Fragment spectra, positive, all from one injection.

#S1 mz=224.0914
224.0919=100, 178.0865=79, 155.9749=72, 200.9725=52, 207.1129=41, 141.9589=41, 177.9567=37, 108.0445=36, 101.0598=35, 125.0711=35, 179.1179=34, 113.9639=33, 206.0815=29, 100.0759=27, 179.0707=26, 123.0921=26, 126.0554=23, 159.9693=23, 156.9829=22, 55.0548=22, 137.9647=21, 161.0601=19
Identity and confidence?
Losses from the precursor: H2O to 206.0815, CH3NO to 179.0707, CH2O2 to 178.0865. Ion formula probably C11H14NO4+. Eluted at 0.4 min.

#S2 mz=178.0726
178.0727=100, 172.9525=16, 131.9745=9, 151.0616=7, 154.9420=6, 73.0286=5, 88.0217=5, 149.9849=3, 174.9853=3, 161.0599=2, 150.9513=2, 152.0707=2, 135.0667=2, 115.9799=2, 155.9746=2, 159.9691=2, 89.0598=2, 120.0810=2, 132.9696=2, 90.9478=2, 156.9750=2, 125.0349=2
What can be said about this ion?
Losses from the precursor: HCN to 151.0616, HNCO to 135.0667. By mass alone: 151.0616 C6H7N4O+, 135.0667 C6H7N4+, 73.0286 C3H5O2+. Formula: undetermined. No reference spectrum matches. Eluted at 0.4 min.

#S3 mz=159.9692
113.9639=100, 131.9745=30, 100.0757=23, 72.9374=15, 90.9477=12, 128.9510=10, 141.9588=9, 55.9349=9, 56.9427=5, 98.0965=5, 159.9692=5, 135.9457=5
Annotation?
Likely inorganic or metal-containing ion. (p = 0.80). Eluted at 0.4 min.

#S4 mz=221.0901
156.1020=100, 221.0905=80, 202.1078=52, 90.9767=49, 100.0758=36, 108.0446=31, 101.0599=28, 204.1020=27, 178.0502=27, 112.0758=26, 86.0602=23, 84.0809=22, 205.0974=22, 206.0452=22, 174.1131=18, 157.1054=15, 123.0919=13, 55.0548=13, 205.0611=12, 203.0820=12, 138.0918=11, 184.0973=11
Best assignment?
Ion formula probably C9H14N2NaO3+. Another ion of the same compound would help confirm this. (p = 0.69). Eluted at 0.5 min.

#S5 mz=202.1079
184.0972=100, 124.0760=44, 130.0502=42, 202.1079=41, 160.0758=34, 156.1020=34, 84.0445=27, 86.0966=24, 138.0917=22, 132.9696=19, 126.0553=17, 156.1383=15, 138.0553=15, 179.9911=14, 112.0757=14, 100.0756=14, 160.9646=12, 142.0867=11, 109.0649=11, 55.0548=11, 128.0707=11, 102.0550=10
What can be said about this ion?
Losses from the precursor: H2O to 184.0972, CH2O2 to 156.1020, C2H4O2 to 142.0867, CH2O2 + H2O to 138.0917. Ion formula probably C9H16NO4+. A better scan would help confirm this. (p = 0.50). Eluted at 0.5 min.

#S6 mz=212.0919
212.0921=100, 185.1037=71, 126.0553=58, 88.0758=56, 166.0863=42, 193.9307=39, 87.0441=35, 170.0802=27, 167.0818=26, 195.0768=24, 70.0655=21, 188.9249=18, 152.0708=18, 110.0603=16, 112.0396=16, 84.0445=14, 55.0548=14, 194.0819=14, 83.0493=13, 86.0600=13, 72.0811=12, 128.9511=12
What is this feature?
Losses from the precursor: H2O to 194.0819, CH2O2 to 166.0863, C2H4O2 to 152.0708, C5H7NO3 to 83.0493. Ion formula probably C10H14NO4+. (p = 0.81). Eluted at 0.5 min.

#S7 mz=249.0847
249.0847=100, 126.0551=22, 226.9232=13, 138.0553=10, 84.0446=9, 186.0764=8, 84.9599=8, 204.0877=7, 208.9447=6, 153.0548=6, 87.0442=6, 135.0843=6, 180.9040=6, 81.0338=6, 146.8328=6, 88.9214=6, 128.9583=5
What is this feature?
Likely formula C10H14N2O4 ([M+Na]+, ion C10H14N2NaO4+). Likely class: Carboxylic acids and derivatives. Another ion of the same compound would help confirm this. (p = 0.89). Eluted at 0.5 min.

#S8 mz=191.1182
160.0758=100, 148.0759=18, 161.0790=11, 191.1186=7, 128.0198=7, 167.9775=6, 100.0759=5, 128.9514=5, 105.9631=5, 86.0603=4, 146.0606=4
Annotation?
Losses from the precursor: CH5N to 160.0758. [M+H]+ of C11H14N2O, probably N-Methylserotonin, CNCCc1c[nH]c2ccc(O)cc12. Likely class: Indoles and derivatives. (p = 0.74). Eluted at 0.5 min.
Ranked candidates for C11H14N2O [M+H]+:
  N-Methylserotonin, CNCCc1c[nH]c2ccc(O)cc12 (0.74)
  none of these (0.26)

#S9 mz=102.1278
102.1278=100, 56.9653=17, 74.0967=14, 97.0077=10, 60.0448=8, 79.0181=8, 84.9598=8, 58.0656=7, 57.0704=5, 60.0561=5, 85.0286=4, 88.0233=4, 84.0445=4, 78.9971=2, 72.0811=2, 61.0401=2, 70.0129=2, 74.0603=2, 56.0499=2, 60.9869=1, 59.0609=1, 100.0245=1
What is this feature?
Losses from the precursor: C2H4 to 74.0967, C2H7N to 57.0704. Likely formula C6H15N ([M+H]+, ion C6H16N+). Eluted at 0.5 min.

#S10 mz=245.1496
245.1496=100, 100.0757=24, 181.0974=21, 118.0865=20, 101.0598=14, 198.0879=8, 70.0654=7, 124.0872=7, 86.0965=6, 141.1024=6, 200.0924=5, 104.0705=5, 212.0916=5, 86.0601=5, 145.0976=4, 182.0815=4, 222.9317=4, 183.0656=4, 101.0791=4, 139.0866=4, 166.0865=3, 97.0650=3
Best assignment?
Losses from the precursor: C2H7N to 200.0924. Likely formula C11H20N2O4 ([M+H]+, ion C11H21N2O4+). (p = 0.72). Eluted at 0.5 min.

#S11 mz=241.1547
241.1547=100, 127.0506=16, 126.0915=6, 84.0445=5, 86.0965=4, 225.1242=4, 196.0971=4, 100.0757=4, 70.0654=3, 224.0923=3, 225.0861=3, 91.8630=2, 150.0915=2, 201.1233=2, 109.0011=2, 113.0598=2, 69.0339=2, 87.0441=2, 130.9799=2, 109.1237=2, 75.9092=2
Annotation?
Losses from the precursor: C2H7N to 196.0971, C3H9NO2 to 150.0915. Ion formula probably C12H21N2O3+. (p = 0.85). Eluted at 0.5 min.

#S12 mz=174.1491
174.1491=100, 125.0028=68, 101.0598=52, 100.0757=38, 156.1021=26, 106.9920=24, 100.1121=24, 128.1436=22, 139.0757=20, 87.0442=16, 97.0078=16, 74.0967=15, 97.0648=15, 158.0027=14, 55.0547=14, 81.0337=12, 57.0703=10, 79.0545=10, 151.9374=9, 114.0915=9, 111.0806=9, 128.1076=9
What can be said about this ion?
Losses from the precursor: CH2O2 to 128.1436, C2H6O to 128.1076. Likely formula C9H19NO2 ([M+H]+, ion C9H20NO2+). (p = 0.85). Eluted at 0.5 min.

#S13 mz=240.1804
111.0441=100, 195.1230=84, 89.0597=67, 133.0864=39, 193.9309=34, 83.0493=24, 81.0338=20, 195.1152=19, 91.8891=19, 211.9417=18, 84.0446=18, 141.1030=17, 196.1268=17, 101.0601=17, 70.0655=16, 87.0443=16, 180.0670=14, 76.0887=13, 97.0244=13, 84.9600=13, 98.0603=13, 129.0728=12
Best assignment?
Losses from the precursor: C2H7N to 195.1230. Ion formula probably C10H26NO5+. The call may need more than this one scan. (p = 0.82). Eluted at 0.5 min.
Ranked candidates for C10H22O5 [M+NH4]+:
  3,6,9,12-Tetraoxatetradecan-1-ol, CCOCCOCCOCCOCCO (0.36)
  none of these (0.64)

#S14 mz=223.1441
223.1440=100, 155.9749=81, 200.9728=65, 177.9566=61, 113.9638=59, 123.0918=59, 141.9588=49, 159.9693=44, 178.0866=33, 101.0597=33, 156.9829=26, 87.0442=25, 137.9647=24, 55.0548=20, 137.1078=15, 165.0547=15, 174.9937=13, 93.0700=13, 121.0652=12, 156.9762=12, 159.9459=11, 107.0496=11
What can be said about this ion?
Losses from the precursor: C2H7N to 178.0866. Ion formula probably C12H19N2O2+. A better scan would help confirm this. Much of the strong signal is not assigned to this ion. Eluted at 0.6 min.

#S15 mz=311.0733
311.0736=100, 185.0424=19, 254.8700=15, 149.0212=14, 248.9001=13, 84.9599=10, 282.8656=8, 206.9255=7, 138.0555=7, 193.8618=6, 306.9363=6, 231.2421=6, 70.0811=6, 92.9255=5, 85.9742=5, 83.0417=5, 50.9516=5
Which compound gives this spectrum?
Losses from the precursor: C6H10O5 to 149.0212. Ion formula probably C12H16NaO8+. Eluted at 0.6 min.

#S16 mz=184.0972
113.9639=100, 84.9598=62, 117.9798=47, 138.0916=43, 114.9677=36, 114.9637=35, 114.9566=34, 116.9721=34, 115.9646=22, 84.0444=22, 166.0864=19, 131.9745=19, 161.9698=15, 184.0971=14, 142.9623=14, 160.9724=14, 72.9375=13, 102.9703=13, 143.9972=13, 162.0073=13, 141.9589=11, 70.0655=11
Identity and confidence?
Losses from the precursor: H2O to 166.0864, CH2O2 to 138.0916. Ion formula probably C9H14NO3+. Much of the strong signal is not assigned to this ion. Eluted at 0.7 min.

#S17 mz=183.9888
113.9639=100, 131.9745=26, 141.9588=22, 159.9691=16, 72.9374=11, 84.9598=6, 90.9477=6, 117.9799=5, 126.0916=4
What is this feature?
Likely inorganic or metal-containing ion. (p = 0.80). Eluted at 0.7 min.

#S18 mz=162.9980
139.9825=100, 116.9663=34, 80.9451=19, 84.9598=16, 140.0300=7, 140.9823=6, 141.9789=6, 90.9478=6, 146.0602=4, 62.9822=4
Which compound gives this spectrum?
Likely inorganic or metal-containing ion. (p = 0.80). Eluted at 0.7 min.

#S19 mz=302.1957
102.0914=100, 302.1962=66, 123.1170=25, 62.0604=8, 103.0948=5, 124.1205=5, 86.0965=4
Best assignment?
[M+H]+ of C15H27NO5; best candidate, uncertain: CC1(C)CC(OC(=O)CCC(=O)O)CC(C)(C)N1CCO. (p = 0.65). Eluted at 0.7 min.
Ranked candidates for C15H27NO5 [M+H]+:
  CC1(C)CC(OC(=O)CCC(=O)O)CC(C)(C)N1CCO (0.65)
  CC1(C)CC(O)CC(C)(C)N1CCOC(=O)CCC(=O)O (0.05)
  CCON1C(C)(C)CC(OC(=O)CCC(=O)O)CC1(C)C (0.04)
  CC(O)N1C(C)(C)CC(OC(=O)CCC(=O)O)CC1(C)C (0.03)
  none of these (0.23)

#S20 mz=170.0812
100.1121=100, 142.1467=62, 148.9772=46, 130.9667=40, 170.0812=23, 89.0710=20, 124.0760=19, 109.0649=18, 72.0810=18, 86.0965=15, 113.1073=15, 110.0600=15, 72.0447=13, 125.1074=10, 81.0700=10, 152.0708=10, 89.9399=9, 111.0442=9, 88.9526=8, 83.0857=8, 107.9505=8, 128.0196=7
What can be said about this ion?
Losses from the precursor: CH2O2 to 124.0760, C2H4O2 to 110.0600. Likely formula C8H11NO3 ([M+H]+, ion C8H12NO3+). Much of the strong signal is not assigned to this ion. Eluted at 0.8 min.

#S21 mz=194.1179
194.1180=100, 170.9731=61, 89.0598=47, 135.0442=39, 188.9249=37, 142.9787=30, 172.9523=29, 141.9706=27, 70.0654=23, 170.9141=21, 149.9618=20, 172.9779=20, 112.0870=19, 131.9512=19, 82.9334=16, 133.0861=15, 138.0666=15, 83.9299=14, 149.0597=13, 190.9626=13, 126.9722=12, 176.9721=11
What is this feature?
Losses from the precursor: C2H7N to 149.0597, C3H9N to 135.0442. Ion formula probably C11H16NO2+. A better scan would help confirm this. Much of the strong signal is not assigned to this ion. Eluted at 0.8 min.

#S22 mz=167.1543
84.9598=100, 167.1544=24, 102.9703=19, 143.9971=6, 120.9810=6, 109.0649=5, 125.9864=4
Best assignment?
Ion formula probably C10H19N2+. The call may need more than this one scan. Much of the strong signal is not assigned to this ion. Eluted at 0.8 min.
